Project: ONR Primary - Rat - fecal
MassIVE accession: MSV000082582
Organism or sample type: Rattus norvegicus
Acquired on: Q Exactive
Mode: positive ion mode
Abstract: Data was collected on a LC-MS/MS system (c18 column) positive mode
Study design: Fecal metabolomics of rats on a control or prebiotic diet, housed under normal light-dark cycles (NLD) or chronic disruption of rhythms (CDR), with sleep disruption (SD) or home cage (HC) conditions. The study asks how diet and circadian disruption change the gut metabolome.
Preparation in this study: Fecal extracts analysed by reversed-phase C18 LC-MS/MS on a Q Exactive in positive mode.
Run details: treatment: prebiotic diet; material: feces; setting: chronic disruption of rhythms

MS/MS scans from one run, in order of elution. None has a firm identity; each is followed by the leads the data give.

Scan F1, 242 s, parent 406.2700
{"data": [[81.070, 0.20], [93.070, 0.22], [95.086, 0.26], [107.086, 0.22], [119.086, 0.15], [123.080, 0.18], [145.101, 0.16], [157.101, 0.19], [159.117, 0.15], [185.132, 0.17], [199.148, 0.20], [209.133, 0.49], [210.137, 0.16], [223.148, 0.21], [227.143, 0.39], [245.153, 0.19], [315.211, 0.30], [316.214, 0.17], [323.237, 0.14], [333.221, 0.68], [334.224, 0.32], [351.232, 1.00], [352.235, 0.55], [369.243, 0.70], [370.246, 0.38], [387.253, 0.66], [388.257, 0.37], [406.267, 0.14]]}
Fragments with one fitting formula: 159.117 C12H15+, 157.101 C12H13+, 145.101 C11H13+, 123.080 C8H11O+, 119.086 C9H11+, 107.086 C8H11+, 95.086 C7H11+, 93.070 C7H9+, 81.070 C6H9+. Formula: undetermined. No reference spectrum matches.

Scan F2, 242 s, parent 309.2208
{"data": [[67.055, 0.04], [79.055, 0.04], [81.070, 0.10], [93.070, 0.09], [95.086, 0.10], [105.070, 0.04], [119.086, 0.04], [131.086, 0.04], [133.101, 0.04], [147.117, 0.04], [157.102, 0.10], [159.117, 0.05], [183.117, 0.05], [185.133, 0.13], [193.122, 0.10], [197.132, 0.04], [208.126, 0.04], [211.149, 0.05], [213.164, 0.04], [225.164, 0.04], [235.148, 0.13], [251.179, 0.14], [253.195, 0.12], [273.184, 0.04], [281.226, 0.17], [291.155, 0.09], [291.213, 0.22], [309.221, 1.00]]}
Ion formula C22H29O+; adduct and structure open. Estimated probability 0.97.
Annotated peaks: 67.055 C5H7+; 79.055 C6H7+; 81.070 C6H9+; 93.070 C7H9+; 95.086 C7H11+; 105.070 C8H9+; 119.086 C9H11+; 131.086 C10H11+; 133.101 C10H13+; 147.117 C11H15+; 157.102 C12H13+; 159.117 C12H15+; 183.117 C14H15+; 185.133 C14H17+; 197.132 C15H17+; 211.149 C16H19+; 213.164 C16H21+; 225.164 C17H21+; 235.148 C18H19+; 251.179 C19H23+; 253.195 C19H25+; 281.226 C21H29+; 309.221 C22H29O+ (precursor)

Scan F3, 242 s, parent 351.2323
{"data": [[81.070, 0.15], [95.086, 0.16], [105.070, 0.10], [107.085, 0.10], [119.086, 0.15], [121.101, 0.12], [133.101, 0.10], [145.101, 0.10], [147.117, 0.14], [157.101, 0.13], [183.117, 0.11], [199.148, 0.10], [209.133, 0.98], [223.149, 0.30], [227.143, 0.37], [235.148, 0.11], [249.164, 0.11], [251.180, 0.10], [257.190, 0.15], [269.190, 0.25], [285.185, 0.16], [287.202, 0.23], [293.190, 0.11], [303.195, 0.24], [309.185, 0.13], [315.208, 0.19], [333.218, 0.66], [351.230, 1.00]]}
Neutral losses: C3H6 to 309.185. Fragments with one fitting formula: 157.101 C12H13+, 147.117 C11H15+, 145.101 C11H13+, 133.101 C10H13+, 121.101 C9H13+, 119.086 C9H11+, 107.085 C8H11+, 105.070 C8H9+, 95.086 C7H11+, 81.070 C6H9+. Formula: undetermined. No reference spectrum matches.

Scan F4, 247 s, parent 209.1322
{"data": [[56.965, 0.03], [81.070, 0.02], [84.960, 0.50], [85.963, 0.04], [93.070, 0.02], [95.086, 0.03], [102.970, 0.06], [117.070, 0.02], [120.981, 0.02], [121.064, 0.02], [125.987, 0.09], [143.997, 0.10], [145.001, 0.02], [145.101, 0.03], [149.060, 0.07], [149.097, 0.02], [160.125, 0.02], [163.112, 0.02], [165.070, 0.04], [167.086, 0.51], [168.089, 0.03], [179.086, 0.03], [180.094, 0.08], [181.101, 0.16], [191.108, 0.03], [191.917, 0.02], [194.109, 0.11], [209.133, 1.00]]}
Best ion formula, uncertain: C16H17+. Estimated probability 0.70.
Annotated peaks: 81.070 C6H9+; 95.086 C7H11+; 145.101 C11H13+; 165.070 C13H9+; 167.086 C13H11+; 179.086 C14H11+; 180.094 C14H12+•; 181.101 C14H13+; 194.109 C15H14+•; 209.133 C16H17+ (precursor)

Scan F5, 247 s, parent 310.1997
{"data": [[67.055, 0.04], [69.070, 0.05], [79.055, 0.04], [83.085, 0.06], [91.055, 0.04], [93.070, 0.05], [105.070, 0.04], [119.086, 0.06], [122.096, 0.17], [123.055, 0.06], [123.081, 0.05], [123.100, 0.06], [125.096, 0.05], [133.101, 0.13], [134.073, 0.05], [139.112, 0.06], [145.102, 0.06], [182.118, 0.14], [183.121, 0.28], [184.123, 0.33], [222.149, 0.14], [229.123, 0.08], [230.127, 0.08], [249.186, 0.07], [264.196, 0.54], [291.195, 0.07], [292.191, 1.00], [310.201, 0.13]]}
Fragments with one fitting formula: 145.102 C11H13+, 139.112 C9H15O+, 133.101 C10H13+, 122.096 C8H12N+, 119.086 C9H11+, 93.070 C7H9+, 83.085 C6H11+. Formula: undetermined. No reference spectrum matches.

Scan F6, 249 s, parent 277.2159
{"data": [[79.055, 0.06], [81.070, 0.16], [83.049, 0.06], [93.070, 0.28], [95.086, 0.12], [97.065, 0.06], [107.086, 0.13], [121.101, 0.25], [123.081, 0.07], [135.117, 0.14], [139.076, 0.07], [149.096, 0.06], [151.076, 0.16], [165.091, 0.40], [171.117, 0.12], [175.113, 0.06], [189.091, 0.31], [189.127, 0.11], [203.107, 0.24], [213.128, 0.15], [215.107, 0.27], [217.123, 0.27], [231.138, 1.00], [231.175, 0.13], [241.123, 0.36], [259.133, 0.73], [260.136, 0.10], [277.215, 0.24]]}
Ion formula C18H29O2+; adduct and structure open. Some main peaks are unassigned, so the spectrum may be mixed.

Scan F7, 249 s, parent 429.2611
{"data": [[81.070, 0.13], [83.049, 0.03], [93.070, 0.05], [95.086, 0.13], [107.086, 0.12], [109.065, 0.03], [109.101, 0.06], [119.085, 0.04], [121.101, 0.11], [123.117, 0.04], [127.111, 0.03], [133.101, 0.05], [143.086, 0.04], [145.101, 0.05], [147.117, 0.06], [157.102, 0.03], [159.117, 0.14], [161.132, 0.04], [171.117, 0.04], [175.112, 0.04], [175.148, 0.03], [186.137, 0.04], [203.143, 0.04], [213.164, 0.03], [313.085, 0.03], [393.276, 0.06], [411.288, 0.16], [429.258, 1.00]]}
Fragments with one fitting formula: 171.117 C13H15+, 161.132 C12H17+, 159.117 C12H15+, 157.102 C12H13+, 147.117 C11H15+, 145.101 C11H13+, 143.086 C11H11+, 133.101 C10H13+, 123.117 C9H15+, 121.101 C9H13+, 119.085 C9H11+, 109.101 C8H13+, 109.065 C7H9O+, 107.086 C8H11+, 95.086 C7H11+, 93.070 C7H9+, 83.049 C5H7O+, 81.070 C6H9+. Formula: undetermined. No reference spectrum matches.

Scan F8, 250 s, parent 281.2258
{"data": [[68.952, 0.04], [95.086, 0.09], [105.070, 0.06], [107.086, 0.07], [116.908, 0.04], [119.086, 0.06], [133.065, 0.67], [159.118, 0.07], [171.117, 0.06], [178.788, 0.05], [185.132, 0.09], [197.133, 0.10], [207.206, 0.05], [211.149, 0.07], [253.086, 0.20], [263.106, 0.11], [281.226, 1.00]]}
Best ion formula, uncertain: C21H29+. This scan alone may not settle the call.

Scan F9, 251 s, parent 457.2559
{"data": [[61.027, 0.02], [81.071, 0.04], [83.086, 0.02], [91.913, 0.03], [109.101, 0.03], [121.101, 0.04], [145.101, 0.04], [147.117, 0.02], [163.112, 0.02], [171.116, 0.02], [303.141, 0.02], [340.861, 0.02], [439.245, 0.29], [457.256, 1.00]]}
Best ion formula, uncertain: C25H38NaO6+. Estimated probability 0.83.
Annotated peaks: 81.071 C6H9+; 83.086 C6H11+; 109.101 C8H13+; 121.101 C9H13+; 145.101 C11H13+; 147.117 C11H15+; 163.112 C11H15O+; 171.116 C13H15+; 439.245 C25H36NaO5+; 457.256 C25H38NaO6+ (precursor)

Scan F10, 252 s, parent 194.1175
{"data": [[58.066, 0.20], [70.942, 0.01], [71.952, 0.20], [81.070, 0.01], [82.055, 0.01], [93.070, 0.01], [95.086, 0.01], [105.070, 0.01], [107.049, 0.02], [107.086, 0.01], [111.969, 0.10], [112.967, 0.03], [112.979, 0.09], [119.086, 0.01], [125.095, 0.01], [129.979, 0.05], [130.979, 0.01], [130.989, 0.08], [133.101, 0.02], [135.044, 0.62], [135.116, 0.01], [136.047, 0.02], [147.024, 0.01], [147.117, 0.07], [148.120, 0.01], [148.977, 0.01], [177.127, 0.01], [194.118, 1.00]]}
Ion C11H16NO2+, likely [M]+ of C11H16NO2; structure open. Estimated probability 0.80.
Ranked candidates for C11H16NO2 [M]+: (4-carboxyphenyl)methyl-trimethylazanium, C[N+](C)(C)Cc1ccc(C(=O)O)cc1 (0.48); (3-carboxyphenyl)methyl-trimethylazanium, C[N+](C)(C)Cc1cccc(C(=O)O)c1 (0.03); none of these (0.49)
Annotated peaks: 58.066 C3H8N+; 135.044 C8H7O2+; 194.118 C11H16NO2+ (precursor)

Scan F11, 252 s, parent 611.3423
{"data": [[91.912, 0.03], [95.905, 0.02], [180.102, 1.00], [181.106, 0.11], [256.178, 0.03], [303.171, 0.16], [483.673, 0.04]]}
Ion C33H47N4O7+, likely [M+H]+ of C33H46N4O7; structure open. Likely class: Tetrapyrroles and derivatives. Estimated probability 0.84.
Annotated peaks: 180.102 C10H14NO2+; 303.171 C17H23N2O3+

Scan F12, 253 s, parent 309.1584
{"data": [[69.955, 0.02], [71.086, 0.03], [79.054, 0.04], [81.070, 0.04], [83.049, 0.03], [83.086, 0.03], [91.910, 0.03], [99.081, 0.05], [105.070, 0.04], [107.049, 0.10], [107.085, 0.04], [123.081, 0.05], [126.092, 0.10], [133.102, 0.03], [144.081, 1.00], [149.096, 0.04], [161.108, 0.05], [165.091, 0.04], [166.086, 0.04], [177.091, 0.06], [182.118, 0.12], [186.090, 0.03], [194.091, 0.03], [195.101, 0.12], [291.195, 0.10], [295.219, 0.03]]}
Best ion formula, uncertain: C19H21N2O2+. Estimated probability 0.68.
Annotated peaks: 79.054 C6H7+; 81.070 C6H9+; 99.081 C6H11O+; 105.070 C8H9+; 107.049 C7H7O+; 107.085 C8H11+; 123.081 C8H11O+; 126.092 C7H12NO+; 144.081 C10H10N+; 149.096 C10H13O+; 161.108 C10H13N2+; 177.091 C11H13O2+; 182.118 C10H16NO2+

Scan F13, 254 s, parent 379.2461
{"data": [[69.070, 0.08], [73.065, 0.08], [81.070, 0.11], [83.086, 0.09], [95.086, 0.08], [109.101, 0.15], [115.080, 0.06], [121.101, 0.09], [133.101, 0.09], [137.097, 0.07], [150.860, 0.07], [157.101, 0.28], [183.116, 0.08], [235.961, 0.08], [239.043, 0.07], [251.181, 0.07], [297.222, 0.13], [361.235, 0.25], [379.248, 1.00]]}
Best ion formula, uncertain: C22H35O5+. This scan alone may not settle the call. Estimated probability 0.79.
Ranked candidates for C22H34O5 [M+H]+: Pleuromutilin, C=CC1(C)CC(OC(=O)CO)C2(C)C(C)CCC3(CCC(=O)C32)C(C)C1O (0.24); CC(=O)OCC1(C)C(O)CCC2(C)C1CC(O)C13C=C(CO)C(CCC21)C3 (0.05); CC(=O)OC1CCC2(C)C(CC(O)C34C=C(CO)C(CCC23)C4)C1(C)CO (0.03); Aphidicolin A50, CC(=O)OCC1(O)CCC23CC1CC2=CCC1C(C)(CO)C(O)CCC13C (0.03); none of these (0.65)
Annotated peaks: 69.070 C5H9+; 73.065 C4H9O+; 81.070 C6H9+; 83.086 C6H11+; 95.086 C7H11+; 109.101 C8H13+; 121.101 C9H13+; 133.101 C10H13+; 137.097 C9H13O+; 157.101 C12H13+; 183.116 C14H15+; 297.222 C21H29O+; 379.248 C22H35O5+ (precursor)

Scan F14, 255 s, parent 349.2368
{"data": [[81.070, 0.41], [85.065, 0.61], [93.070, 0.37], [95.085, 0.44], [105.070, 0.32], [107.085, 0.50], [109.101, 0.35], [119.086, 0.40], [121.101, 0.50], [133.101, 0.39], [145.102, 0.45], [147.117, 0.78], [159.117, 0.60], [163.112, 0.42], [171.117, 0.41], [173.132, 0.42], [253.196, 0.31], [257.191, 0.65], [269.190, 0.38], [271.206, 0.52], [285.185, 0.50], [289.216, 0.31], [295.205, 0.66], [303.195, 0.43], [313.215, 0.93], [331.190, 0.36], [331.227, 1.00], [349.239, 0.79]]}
Ion C21H33O4+, likely [M+H]+ of C21H32O4; structure open. Estimated probability 0.71.
Ranked candidates for C21H32O4 [M+H]+: Alfadolone, CC12CC(=O)C3C(CCC4CC(O)CCC43C)C1CCC2C(=O)CO (0.19); CC(=O)C1(O)CCC2C3CCC4CC(O)CCC4(C)C3C(=O)CC21C (0.09); CC(=O)C1CCC2C3CCC4CC(O)C(O)CC4(C)C3C(=O)CC12C (0.07); CC(=O)C1CCC2C3CC(=O)C4CC(O)C(O)CC4(C)C3CCC12C (0.05); CC(=O)C1(O)CCC2C3CC(=O)C4CC(O)CCC4(C)C3CCC21C (0.05); none of these (0.55)
Annotated peaks: 81.070 C6H9+; 85.065 C5H9O+; 93.070 C7H9+; 95.085 C7H11+; 105.070 C8H9+; 107.085 C8H11+; 109.101 C8H13+; 119.086 C9H11+; 121.101 C9H13+; 133.101 C10H13+; 145.102 C11H13+; 147.117 C11H15+; 159.117 C12H15+; 163.112 C11H15O+; 171.117 C13H15+; 173.132 C13H17+; 253.196 C19H25+; 257.191 C18H25O+; 269.190 C19H25O+; 271.206 C19H27O+; 285.185 C19H25O2+; 289.216 C19H29O2+; 295.205 C21H27O+; 303.195 C19H27O3+; 331.227 C21H31O3+; 349.239 C21H33O4+ (precursor)

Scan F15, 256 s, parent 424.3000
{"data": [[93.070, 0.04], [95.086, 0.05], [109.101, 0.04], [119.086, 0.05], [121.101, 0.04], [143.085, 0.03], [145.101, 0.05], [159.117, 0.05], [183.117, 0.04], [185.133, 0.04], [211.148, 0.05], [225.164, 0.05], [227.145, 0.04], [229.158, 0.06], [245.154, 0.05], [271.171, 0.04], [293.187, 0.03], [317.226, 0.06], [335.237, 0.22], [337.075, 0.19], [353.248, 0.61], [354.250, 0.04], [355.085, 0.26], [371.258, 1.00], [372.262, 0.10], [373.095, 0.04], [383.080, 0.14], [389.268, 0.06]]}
Fragments with one fitting formula: 159.117 C12H15+, 145.101 C11H13+, 119.086 C9H11+. Formula: undetermined. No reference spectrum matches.

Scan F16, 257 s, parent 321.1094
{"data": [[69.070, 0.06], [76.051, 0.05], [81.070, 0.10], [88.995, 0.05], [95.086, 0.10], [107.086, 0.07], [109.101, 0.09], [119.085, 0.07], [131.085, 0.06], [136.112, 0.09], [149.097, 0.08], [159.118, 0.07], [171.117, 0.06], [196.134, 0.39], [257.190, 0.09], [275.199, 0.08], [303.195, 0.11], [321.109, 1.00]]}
Best ion formula, uncertain: C18H18NaO4+. This scan alone may not settle the call.

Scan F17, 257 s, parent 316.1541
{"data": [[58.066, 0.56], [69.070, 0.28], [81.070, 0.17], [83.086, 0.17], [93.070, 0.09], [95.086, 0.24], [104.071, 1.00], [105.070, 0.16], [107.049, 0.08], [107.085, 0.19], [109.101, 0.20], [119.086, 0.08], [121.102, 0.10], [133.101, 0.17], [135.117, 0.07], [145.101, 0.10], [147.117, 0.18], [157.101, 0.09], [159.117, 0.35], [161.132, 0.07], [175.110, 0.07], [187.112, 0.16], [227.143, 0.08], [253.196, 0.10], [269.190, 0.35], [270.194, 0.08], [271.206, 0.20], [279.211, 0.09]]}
Best ion formula, uncertain: C18H22NO4+. This scan alone may not settle the call. Estimated probability 0.88.
Annotated peaks: 69.070 C5H9+; 81.070 C6H9+; 83.086 C6H11+; 93.070 C7H9+; 95.086 C7H11+; 105.070 C8H9+; 107.049 C7H7O+; 107.085 C8H11+; 109.101 C8H13+; 119.086 C9H11+; 121.102 C9H13+; 133.101 C10H13+; 135.117 C10H15+; 145.101 C11H13+; 147.117 C11H15+; 157.101 C12H13+; 159.117 C12H15+; 161.132 C12H17+; 187.112 C13H15O+; 227.143 C16H19O+

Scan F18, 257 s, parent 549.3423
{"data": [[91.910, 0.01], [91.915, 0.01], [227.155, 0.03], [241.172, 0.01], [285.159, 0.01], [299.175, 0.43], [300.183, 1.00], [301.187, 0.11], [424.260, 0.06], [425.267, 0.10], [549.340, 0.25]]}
Best ion formula, uncertain: C32H45N4O4+. This scan alone may not settle the call. Estimated probability 0.86.
Annotated peaks: 299.175 C18H23N2O2+; 300.183 C18H24N2O2+•; 424.260 C25H34N3O3+; 425.267 C25H35N3O3+•; 549.340 C32H45N4O4+ (precursor)

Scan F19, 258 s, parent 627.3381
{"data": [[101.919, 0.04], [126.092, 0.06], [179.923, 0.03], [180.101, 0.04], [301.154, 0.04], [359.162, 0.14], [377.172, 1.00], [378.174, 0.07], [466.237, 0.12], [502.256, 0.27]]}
Best ion formula, uncertain: C33H47N4O8+. Estimated probability 0.63.
Annotated peaks: 126.092 C7H12NO+; 359.162 C19H23N2O5+; 377.172 C19H25N2O6+; 466.237 C31H32NO3+; 502.256 C26H36N3O7+
